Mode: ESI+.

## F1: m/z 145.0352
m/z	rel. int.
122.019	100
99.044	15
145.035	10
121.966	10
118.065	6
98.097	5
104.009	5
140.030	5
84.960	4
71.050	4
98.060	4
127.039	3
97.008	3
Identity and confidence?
No formula scored well. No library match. RT 252 s.

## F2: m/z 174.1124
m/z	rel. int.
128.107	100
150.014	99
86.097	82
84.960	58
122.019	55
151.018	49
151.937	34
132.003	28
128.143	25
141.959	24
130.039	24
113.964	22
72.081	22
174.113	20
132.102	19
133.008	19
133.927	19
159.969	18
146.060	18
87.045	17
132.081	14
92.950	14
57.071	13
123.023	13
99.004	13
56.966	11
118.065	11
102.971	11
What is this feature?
Ion C8H16NO3+, likely [M+H]+ of C8H15NO3; structure open. RT 247 s.

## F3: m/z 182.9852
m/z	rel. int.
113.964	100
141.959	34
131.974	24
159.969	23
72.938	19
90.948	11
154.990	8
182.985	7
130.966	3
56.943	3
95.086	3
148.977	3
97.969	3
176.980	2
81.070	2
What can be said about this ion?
Reads as inorganic or metal-containing ion. RT 256 s.

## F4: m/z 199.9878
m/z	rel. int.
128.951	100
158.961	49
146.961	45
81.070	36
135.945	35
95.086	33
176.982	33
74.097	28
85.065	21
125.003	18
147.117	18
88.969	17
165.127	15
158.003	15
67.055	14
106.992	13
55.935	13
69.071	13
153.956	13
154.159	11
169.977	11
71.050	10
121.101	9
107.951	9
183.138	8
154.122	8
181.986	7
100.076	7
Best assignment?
Reads as iron adduct ion (FeC5H8N2O3+). A better scan would help confirm this. RT 248 s.

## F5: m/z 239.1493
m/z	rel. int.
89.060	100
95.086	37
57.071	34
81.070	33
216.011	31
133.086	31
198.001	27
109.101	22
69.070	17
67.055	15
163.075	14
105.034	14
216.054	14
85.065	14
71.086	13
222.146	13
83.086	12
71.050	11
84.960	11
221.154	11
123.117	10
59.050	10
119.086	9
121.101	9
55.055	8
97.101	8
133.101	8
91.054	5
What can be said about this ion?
Ion formula probably C10H23O6+. RT 248 s.
Peak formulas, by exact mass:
55.055 C4H7+
57.071 C4H9+
59.050 C3H7O+
67.055 C5H7+
69.070 C5H9+
71.050 C4H7O+
71.086 C5H11+
81.070 C6H9+
83.086 C6H11+
85.065 C5H9O+
89.060 C4H9O2+
91.054 C7H7+
95.086 C7H11+
97.101 C7H13+
105.034 C7H5O+
109.101 C8H13+
119.086 C9H11+
121.101 C9H13+
123.117 C9H15+
133.086 C6H13O3+

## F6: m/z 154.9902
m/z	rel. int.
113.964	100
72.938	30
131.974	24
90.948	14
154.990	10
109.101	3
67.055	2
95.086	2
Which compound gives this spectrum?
Reads as inorganic or metal-containing ion. RT 254 s.

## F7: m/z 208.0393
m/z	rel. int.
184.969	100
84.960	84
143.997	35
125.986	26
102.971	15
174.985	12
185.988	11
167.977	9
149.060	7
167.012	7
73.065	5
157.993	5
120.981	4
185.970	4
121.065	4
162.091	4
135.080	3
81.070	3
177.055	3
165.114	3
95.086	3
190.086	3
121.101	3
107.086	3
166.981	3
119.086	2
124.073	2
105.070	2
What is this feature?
Reads as calcium adduct ion (CaC7H10N3O2+). RT 257 s.

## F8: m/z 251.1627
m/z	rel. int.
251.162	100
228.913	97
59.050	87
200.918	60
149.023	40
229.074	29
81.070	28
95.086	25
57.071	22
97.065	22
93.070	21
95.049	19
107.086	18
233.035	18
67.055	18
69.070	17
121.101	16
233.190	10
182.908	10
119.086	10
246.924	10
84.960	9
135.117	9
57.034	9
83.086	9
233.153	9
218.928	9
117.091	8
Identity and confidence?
Fragments with one fitting formula: 135.117 C10H15+, 121.101 C9H13+, 119.086 C9H11+, 117.091 C6H13O2+, 107.086 C8H11+, 97.065 C6H9O+, 95.086 C7H11+, 95.049 C6H7O+, 93.070 C7H9+, 83.086 C6H11+, 81.070 C6H9+, 69.070 C5H9+, 67.055 C5H7+, 59.050 C3H7O+, 57.034 C3H5O+. No formula scored well. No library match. RT 251 s.

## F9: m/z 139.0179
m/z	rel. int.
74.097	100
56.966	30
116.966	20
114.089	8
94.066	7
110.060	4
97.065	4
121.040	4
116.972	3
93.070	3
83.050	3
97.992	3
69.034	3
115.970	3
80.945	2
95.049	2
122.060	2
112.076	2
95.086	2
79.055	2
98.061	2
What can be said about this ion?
No formula scored well. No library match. RT 253 s.

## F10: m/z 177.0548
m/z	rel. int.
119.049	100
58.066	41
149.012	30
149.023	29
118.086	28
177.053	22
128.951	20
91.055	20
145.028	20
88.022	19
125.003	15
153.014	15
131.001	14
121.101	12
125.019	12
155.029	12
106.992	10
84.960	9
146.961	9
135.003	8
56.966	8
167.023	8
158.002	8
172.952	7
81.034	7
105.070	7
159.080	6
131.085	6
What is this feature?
Composition C10H9O3+; not identified further. RT 259 s.

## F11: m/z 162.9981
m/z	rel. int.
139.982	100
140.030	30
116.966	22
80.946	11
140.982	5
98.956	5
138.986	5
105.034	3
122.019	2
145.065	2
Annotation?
Reads as inorganic or metal-containing ion. RT 250 s.

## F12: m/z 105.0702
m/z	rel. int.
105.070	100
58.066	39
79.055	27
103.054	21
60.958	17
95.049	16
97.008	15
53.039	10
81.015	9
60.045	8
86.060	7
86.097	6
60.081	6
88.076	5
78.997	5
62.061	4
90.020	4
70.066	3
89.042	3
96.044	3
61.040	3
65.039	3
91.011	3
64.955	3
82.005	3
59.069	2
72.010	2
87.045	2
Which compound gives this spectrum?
Fragments with one fitting formula: 103.054 C8H7+, 79.055 C6H7+. No formula scored well. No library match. RT 253 s.

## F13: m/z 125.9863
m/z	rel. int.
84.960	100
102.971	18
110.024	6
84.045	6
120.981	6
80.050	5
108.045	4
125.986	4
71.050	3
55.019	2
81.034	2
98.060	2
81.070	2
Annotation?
Reads as calcium adduct ion (CaC3H4NO2+). RT 254 s.

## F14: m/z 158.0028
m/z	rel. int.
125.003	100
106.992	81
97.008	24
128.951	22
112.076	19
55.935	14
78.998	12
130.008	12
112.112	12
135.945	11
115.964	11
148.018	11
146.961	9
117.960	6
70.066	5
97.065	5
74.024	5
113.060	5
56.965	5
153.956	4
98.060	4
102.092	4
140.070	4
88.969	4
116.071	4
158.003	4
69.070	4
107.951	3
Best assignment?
Mass differences fit CO to 130.008. No formula scored well. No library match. RT 251 s.

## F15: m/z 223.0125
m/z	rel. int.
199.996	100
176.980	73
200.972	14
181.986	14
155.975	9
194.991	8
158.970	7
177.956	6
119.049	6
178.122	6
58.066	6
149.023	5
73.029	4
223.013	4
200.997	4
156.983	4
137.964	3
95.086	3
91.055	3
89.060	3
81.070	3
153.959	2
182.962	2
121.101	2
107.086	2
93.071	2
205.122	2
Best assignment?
Reads as inorganic or metal-containing ion. A better scan would help confirm this. RT 255 s.

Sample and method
Mass spectrometer: Q Exactive
This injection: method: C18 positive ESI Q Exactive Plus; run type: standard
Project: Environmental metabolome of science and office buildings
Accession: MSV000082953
